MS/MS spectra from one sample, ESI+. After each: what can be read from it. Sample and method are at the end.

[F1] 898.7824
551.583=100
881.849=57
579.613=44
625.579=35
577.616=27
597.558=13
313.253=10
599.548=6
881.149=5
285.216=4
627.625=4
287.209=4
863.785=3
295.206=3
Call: Ion formula probably C57H104NO6+. Elutes at 4246 s.

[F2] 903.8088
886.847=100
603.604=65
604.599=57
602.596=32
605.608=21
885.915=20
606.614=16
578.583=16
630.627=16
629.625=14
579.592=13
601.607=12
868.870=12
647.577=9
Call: Ion formula probably C56H107N2O6+. This ion alone may not settle the call. Elutes at 4243 s.

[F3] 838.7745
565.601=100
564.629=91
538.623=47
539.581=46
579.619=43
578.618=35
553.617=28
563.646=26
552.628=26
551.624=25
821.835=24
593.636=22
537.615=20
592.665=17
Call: Ion formula probably C52H102NO6+. What was isolated is the M+2 isotope of that ion. Elutes at 4246 s.

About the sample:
Sample origin: Homo sapiens
Mass spectrometer: LTQ Orbitrap Velos
Preparation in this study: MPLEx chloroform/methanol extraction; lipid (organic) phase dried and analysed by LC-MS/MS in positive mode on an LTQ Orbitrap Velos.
Sample: treatment: MERS-CoV delta16 mutant infection; method: lipidomics, positive mode; time: 12 hours; material: Calu-3 2B4 cells
Data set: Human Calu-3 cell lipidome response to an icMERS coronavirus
